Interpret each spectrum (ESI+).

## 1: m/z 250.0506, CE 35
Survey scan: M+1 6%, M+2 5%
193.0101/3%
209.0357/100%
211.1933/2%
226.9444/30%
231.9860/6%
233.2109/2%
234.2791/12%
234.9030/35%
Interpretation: Likely inorganic or metal-containing ion. A better scan would help confirm this. Eluted at 697 s.

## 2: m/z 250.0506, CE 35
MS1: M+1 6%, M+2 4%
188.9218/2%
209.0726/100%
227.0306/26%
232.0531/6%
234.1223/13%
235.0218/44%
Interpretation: Likely inorganic or metal-containing ion. A better scan would help confirm this. Eluted at 699 s.

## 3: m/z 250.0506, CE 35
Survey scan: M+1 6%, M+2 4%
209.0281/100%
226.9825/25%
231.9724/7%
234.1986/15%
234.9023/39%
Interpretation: Likely inorganic or metal-containing ion. A better scan would help confirm this. Eluted at 702 s.

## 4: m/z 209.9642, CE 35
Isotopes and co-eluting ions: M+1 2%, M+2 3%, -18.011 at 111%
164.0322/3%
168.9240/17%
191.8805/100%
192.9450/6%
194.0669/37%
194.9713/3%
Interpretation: Likely inorganic or metal-containing ion. Eluted at 704 s.

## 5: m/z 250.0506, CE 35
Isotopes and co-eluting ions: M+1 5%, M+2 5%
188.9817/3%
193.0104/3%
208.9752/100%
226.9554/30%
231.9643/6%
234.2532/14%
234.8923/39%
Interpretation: Likely inorganic or metal-containing ion. Eluted at 705 s.

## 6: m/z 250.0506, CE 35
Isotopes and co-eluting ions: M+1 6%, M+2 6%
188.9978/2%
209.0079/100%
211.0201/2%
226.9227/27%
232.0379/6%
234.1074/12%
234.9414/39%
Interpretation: Likely inorganic or metal-containing ion. A better scan would help confirm this. Eluted at 707 s.

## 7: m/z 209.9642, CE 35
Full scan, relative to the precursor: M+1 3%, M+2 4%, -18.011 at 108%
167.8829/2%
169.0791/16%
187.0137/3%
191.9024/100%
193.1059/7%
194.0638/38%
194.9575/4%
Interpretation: Likely inorganic or metal-containing ion. A better scan would help confirm this. Eluted at 709 s.

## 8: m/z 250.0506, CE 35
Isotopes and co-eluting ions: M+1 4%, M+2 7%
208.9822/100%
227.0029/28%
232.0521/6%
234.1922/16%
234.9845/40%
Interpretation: Likely inorganic or metal-containing ion. A better scan would help confirm this. Eluted at 710 s.

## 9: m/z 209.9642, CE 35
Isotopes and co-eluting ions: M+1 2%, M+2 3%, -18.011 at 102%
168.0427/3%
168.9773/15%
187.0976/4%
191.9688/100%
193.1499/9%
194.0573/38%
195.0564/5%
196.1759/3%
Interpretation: Likely inorganic or metal-containing ion. A better scan would help confirm this. Eluted at 712 s.

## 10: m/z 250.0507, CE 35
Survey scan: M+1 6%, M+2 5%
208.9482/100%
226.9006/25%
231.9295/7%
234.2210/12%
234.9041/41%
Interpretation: Likely inorganic or metal-containing ion. Eluted at 712 s.

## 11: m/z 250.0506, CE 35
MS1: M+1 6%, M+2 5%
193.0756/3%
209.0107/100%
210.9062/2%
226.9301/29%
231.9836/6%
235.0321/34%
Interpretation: Likely inorganic or metal-containing ion. A better scan would help confirm this. Eluted at 715 s.

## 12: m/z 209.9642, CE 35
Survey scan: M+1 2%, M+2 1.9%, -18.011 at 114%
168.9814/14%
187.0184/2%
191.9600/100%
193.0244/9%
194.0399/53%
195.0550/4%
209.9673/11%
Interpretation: Likely inorganic or metal-containing ion. A better scan would help confirm this. Eluted at 715 s.

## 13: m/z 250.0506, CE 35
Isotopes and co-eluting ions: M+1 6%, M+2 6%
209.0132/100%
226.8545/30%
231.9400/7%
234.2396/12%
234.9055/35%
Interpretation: Likely inorganic or metal-containing ion. A better scan would help confirm this. Eluted at 717 s.

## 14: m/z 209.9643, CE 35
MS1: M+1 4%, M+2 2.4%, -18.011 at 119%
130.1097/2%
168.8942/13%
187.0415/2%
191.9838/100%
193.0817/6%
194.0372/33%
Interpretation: Likely inorganic or metal-containing ion. A better scan would help confirm this. Eluted at 718 s.

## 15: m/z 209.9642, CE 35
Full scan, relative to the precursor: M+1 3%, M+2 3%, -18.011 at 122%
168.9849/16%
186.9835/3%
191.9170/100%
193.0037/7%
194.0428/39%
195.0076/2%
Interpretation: Likely inorganic or metal-containing ion. Eluted at 720 s.

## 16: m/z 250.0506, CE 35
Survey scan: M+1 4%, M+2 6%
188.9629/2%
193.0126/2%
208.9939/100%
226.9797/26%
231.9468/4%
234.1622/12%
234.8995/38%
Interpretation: Likely inorganic or metal-containing ion. A better scan would help confirm this. Eluted at 720 s.

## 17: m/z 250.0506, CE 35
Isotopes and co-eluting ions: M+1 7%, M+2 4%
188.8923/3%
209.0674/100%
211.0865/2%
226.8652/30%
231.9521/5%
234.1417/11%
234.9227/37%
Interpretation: Likely inorganic or metal-containing ion. A better scan would help confirm this. Eluted at 722 s.

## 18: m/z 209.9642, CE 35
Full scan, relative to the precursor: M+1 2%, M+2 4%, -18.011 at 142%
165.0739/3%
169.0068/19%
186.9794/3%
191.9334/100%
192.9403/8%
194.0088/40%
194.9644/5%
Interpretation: Likely inorganic or metal-containing ion. A better scan would help confirm this. Eluted at 723 s.

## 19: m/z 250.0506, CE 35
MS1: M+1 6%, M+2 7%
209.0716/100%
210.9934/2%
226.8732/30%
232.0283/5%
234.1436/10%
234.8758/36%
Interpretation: Likely inorganic or metal-containing ion. A better scan would help confirm this. Eluted at 725 s.

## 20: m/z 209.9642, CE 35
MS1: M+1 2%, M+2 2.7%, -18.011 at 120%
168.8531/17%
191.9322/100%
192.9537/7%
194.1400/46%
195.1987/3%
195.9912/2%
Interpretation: Likely inorganic or metal-containing ion. A better scan would help confirm this. Eluted at 726 s.

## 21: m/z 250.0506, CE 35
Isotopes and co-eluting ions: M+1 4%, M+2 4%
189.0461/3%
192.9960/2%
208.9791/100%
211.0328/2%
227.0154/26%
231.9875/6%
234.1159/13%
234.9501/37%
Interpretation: Likely inorganic or metal-containing ion. A better scan would help confirm this. Eluted at 727 s.

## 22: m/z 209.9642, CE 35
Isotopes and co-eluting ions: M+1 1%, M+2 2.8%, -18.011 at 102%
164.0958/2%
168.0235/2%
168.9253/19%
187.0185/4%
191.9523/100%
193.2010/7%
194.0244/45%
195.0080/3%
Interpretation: Likely inorganic or metal-containing ion. A better scan would help confirm this. Eluted at 728 s.

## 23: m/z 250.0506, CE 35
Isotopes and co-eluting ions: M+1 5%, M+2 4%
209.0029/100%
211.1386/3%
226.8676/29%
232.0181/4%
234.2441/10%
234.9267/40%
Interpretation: Likely inorganic or metal-containing ion. A better scan would help confirm this. Eluted at 730 s.

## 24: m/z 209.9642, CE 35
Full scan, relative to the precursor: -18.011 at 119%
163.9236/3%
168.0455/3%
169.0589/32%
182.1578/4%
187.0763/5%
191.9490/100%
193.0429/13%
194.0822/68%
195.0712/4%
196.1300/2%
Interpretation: Likely inorganic or metal-containing ion. A better scan would help confirm this. Eluted at 731 s.

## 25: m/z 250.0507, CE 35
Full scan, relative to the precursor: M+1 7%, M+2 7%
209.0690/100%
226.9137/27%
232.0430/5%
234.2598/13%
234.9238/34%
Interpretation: Likely inorganic or metal-containing ion. A better scan would help confirm this. Eluted at 732 s.

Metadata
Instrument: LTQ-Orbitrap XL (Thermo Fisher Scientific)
Sample metadata: blank or medium control
Data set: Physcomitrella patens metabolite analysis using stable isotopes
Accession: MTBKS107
